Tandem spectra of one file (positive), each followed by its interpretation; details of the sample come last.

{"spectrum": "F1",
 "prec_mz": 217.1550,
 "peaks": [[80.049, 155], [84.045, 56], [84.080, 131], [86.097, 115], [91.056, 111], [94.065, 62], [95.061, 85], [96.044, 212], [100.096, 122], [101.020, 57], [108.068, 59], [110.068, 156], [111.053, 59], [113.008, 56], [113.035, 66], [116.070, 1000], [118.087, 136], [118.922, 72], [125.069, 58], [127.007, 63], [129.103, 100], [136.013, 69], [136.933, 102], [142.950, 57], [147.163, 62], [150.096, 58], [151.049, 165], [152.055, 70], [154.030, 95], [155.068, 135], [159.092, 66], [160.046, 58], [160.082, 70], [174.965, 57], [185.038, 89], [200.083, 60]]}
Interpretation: Ion formula probably C10H21N2O3+. Elutes at 1.0 min.
Annotated peaks: 80.049 C5H6N+; 84.045 C4H6NO+; 84.080 C5H10N+; 86.097 C5H12N+; 94.065 C6H8N+; 95.061 C5H7N2+; 96.044 C5H6NO+; 113.035 C4H5N2O2+; 116.070 C5H10NO2+; 118.087 C5H12NO2+ (C5H9NO lost); 129.103 C6H13N2O+ (C4H8O2 lost)

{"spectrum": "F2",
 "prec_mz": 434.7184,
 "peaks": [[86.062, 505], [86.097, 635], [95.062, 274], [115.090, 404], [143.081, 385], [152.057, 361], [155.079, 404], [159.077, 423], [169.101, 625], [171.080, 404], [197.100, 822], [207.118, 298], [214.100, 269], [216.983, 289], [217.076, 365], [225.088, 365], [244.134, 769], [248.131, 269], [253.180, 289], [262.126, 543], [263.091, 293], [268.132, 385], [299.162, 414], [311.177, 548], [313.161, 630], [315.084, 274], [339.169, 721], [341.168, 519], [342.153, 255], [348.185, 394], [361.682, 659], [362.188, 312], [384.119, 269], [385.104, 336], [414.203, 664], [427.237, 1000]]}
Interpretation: Low-mass fragments fit 169.101 C13H13+, 159.077 C6H11N2O3+, 143.081 C6H11N2O2+, 86.097 C5H12N+. Elutes at 1.0 min.

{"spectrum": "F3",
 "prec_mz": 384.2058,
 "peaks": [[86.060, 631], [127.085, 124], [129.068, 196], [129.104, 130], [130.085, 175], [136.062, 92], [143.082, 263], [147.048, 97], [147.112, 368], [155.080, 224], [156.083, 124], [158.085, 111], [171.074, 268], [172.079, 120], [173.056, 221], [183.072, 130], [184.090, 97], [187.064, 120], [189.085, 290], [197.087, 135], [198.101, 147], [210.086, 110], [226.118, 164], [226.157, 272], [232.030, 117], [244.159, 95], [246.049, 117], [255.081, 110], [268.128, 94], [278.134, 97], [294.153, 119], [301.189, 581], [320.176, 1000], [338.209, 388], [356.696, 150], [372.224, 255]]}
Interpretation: Low-mass fragments fit 147.112 C6H15N2O2+, 86.060 C4H8NO+. Elutes at 1.1 min.

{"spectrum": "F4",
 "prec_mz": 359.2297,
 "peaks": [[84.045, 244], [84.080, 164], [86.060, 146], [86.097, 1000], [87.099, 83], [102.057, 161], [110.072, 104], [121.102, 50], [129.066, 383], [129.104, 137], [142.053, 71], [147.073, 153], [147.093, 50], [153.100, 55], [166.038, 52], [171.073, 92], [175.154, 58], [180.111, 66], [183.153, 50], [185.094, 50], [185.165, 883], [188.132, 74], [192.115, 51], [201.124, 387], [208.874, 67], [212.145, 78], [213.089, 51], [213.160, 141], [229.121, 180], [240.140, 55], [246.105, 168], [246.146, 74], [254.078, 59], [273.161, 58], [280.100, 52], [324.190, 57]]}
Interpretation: Ion formula probably C16H31N4O5+. Elutes at 1.1 min.
Chance of each structure for C16H30N4O5 [M+H]+: Leu-Val-Gln, CC(C)CC(N)C(=O)NC(C(=O)NC(CCC(N)=O)C(=O)O)C(C)C (14%); Val-Leu-Gln, CC(C)CC(NC(=O)C(N)C(C)C)C(=O)NC(CCC(N)=O)C(=O)O (6%); Val-Ile-Gln, CCC(C)C(NC(=O)C(N)C(C)C)C(=O)NC(CCC(N)=O)C(=O)O (5%); none of these (75%)
Annotated peaks: 84.045 C4H6NO+; 86.060 C4H8NO+; 86.097 C5H12N+; 110.072 C5H8N3+; 121.102 C9H13+; 129.066 C5H9N2O2+; 185.165 C10H21N2O+; 201.124 C9H17N2O3+; 213.160 C11H21N2O2+; 229.121 C13H15N3O+•; 246.146 C10H20N3O4+; 324.190 C16H26N3O4+ (H2O + NH3 lost)

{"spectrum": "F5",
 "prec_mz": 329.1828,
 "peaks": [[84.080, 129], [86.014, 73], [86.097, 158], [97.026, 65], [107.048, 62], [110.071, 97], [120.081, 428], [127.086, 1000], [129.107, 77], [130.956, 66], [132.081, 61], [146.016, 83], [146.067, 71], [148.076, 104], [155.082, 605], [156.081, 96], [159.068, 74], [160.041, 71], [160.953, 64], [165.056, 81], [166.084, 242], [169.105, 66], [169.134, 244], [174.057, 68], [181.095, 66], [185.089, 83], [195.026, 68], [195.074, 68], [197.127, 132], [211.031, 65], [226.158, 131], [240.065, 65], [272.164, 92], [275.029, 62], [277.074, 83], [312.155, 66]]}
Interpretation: C14H25N4O5+; most likely C14H24N4O5 as [M+H]+. No structure assigned. This scan alone may not settle the call. Elutes at 1.1 min.
Annotated peaks: 86.097 C5H12N+; 110.071 C5H8N3+; 120.081 C8H10N+; 127.086 C6H11N2O+; 132.081 C9H10N+; 148.076 C9H10NO+; 155.082 C7H11N2O2+; 156.081 C11H10N+; 165.056 C9H9O3+; 169.134 C9H17N2O+; 195.074 C4H11N4O5+; 312.155 C14H22N3O5+ (NH3 lost)

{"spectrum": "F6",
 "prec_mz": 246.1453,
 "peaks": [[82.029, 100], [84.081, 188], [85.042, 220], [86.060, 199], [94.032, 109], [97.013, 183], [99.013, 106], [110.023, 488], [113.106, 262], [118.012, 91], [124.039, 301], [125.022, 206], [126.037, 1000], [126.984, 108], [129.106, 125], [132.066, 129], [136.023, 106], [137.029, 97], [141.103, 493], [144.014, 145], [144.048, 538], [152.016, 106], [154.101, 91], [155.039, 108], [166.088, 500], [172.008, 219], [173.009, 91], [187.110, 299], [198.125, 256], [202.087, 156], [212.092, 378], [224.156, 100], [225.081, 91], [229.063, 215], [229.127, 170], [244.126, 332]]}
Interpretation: Ion formula C10H20N3O4+; adduct and structure open. This scan alone may not settle the call. Some main peaks are unassigned, so the spectrum may be mixed. Elutes at 1.2 min.

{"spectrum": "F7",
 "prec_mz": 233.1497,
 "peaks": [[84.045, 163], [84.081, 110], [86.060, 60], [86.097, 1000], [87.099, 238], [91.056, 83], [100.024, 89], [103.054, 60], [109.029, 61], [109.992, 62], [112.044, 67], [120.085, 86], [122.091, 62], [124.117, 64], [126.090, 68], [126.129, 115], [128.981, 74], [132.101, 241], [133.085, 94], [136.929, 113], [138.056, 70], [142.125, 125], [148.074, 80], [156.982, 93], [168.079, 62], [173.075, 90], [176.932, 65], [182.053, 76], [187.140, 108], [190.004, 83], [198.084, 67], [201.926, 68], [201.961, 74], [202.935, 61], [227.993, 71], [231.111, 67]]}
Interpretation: C10H21N2O4+; most likely C10H20N2O4 as [M+H]+. No structure assigned. Class: Carboxylic acids and derivatives. Elutes at 1.2 min.
Annotated peaks: 84.045 C4H6NO+; 84.081 C5H10N+; 86.060 C4H8NO+; 86.097 C5H12N+; 103.054 C8H7+; 109.029 C6H5O2+; 126.129 C8H16N+; 132.101 C6H14NO2+; 138.056 C7H8NO2+ (C3H13NO2 lost)

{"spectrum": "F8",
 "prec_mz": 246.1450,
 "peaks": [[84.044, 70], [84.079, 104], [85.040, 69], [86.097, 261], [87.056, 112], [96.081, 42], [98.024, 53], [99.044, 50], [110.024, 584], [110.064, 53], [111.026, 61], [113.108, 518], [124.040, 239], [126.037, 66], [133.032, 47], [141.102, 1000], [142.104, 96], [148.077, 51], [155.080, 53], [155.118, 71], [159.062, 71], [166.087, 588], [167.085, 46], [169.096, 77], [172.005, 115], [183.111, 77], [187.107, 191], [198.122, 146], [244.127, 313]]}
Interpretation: Tentatively Asn-Leu, CC(C)CC(NC(=O)C(N)CC(N)=O)C(=O)O or a related isomer (C10H19N3O4, [M+H]+). Class: Carboxylic acids and derivatives. Elutes at 1.2 min.
Chance of each structure for C10H19N3O4 [M+H]+: Asn-Leu, CC(C)CC(NC(=O)C(N)CC(N)=O)C(=O)O (61%); Asparaginyl-Isoleucine, CCC(C)C(NC(=O)C(N)CC(N)=O)C(=O)O (4%); none of these (35%)
Annotated peaks: 84.044 C4H6NO+; 85.040 C3H5N2O+; 86.097 C5H12N+; 87.056 C3H7N2O+; 96.081 C6H10N+; 98.024 C4H4NO2+; 99.044 C5H7O2+; 110.024 C5H4NO2+; 113.108 C6H13N2+; 124.040 C6H6NO2+; 141.102 C7H13N2O+; 148.077 C9H10NO+ (CH10N2O3 lost); 155.118 C8H15N2O+ (C2H5NO3 lost); 166.087 C9H12NO2+ (CH8N2O2 lost); 187.107 C8H15N2O3+ (C2H5NO lost)

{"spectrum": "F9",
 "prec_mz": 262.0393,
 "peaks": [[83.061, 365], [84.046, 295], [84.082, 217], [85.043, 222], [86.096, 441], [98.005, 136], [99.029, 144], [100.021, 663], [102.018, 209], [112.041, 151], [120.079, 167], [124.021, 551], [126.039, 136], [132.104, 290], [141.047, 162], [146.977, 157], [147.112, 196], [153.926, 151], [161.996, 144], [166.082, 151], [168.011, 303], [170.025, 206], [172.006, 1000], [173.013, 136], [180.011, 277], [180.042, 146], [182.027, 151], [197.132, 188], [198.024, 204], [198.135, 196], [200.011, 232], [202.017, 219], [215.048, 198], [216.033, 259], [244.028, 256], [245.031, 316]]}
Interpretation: Ion formula probably C9H12NO6S+. This scan alone may not settle the call. Elutes at 1.2 min.

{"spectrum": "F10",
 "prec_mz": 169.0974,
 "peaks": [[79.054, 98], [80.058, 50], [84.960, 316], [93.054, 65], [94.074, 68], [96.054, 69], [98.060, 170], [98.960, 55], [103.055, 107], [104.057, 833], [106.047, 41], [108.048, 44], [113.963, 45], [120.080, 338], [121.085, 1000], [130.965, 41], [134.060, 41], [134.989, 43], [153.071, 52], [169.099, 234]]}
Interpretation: Ion formula probably C8H13N2O2+. Elutes at 1.3 min.

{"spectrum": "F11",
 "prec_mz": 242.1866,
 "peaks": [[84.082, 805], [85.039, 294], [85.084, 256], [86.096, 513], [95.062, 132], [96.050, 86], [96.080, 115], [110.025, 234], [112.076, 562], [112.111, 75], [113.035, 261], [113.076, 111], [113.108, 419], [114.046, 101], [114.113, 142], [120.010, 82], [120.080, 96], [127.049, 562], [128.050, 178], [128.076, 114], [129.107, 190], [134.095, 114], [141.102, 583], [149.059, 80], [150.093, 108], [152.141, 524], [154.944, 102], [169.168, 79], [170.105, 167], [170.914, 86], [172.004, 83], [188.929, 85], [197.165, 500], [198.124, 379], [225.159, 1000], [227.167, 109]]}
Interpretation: Ion formula probably C12H24N3O2+. Elutes at 1.4 min.
Annotated peaks: 86.096 C5H12N+; 96.080 C6H10N+; 112.076 C6H10NO+; 113.035 C4H5N2O2+; 113.108 C6H13N2+; 114.046 C9H6+•; 141.102 C7H13N2O+; 197.165 C11H21N2O+ (CH3NO lost); 198.124 C9H16N3O2+ (C3H8 lost); 225.159 C12H21N2O2+ (NH3 lost)

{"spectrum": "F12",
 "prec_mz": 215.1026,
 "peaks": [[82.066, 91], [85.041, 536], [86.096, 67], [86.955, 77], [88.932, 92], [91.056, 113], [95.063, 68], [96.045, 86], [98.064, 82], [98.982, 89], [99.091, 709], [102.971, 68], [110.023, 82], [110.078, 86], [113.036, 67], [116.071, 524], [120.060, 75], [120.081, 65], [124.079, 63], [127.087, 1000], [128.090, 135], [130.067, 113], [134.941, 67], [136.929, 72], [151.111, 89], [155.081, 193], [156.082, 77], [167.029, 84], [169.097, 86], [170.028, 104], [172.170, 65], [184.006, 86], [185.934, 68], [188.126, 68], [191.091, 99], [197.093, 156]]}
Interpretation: C9H15N2O4+; most likely C9H14N2O4 as [M+H]+. No structure assigned. Elutes at 1.4 min.
Annotated peaks: 82.066 C5H8N+; 86.096 C5H12N+; 96.045 C5H6NO+; 99.091 C5H11N2+; 110.023 C5H4NO2+; 113.036 C4H5N2O2+; 116.071 C5H10NO2+ (C4H5NO2 lost); 120.081 C8H10N+ (CH5NO4 lost); 127.087 C6H11N2O+ (C3H4O3 lost); 155.081 C7H11N2O2+ (C2H4O2 lost); 169.097 C8H13N2O2+ (CH2O2 lost); 197.093 C9H13N2O3+ (H2O lost)

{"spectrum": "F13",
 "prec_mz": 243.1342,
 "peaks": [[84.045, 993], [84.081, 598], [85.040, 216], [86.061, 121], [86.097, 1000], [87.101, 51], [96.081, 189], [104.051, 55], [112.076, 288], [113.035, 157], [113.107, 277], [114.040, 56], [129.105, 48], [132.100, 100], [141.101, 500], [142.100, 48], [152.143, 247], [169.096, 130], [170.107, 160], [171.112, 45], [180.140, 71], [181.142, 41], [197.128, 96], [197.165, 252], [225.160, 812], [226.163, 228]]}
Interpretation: C11H19N2O4+; most likely C11H18N2O4 as [M+H]+. No structure assigned. Class: Carboxylic acids and derivatives. Elutes at 1.5 min.
Annotated peaks: 84.045 C4H6NO+; 84.081 C5H10N+; 85.040 C3H5N2O+; 86.061 C4H8NO+; 86.097 C5H12N+; 96.081 C6H10N+; 112.076 C6H10NO+; 113.035 C4H5N2O2+; 113.107 C6H13N2+; 152.143 C10H18N+ (CHNO4 lost); 169.096 C8H13N2O2+ (C3H6O2 lost); 197.128 C10H17N2O2+ (CH2O2 lost)

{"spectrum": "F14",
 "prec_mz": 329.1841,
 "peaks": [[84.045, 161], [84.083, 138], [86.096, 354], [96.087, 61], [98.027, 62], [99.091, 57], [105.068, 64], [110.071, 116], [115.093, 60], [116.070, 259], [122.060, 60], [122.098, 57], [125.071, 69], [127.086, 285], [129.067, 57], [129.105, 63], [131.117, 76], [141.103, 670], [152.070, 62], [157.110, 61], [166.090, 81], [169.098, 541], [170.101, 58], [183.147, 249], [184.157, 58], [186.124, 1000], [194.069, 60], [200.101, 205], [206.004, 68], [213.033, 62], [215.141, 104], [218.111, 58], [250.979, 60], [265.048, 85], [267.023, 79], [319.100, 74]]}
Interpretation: Low-mass fragments fit 141.103 C7H13N2O+, 116.070 C5H10NO2+, 110.071 C5H8N3+, 99.091 C5H11N2+, 86.096 C5H12N+, 84.045 C4H6NO+. Elutes at 1.5 min.

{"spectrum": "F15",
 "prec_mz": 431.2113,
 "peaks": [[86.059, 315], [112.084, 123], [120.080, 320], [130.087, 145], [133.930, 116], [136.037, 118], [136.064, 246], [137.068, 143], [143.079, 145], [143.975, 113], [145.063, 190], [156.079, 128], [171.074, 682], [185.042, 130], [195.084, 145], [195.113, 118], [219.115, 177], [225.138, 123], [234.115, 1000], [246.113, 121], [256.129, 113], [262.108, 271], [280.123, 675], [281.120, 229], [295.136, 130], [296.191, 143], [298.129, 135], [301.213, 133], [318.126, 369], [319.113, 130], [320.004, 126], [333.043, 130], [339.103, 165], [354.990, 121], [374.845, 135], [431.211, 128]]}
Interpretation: Low-mass fragments fit 130.087 C6H12NO2+, 120.080 C8H10N+. Elutes at 1.6 min.

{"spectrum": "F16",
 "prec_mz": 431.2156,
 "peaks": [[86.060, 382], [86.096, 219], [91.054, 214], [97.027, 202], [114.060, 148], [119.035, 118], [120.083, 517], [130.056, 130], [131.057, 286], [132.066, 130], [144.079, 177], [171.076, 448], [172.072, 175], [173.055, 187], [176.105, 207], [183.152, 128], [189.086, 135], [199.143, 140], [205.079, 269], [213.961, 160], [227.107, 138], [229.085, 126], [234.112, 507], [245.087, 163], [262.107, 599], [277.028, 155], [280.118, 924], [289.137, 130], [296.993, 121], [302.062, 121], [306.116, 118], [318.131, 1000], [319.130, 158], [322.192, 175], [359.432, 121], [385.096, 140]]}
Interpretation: Low-mass fragments fit 132.066 C5H10NO3+, 91.054 C7H7+, 86.096 C5H12N+, 86.060 C4H8NO+. Elutes at 1.6 min.

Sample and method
Source: Bacteroides ovatus
Acquired on: maXis
Material: bacterial culture
Medium: fecal culture medium with bile salts
Time: 72 h anaerobic incubation
Method: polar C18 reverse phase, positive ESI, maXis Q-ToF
Extract: methanol
Strain: Bacteroides ovatus 3_8_47FAA
Dataset: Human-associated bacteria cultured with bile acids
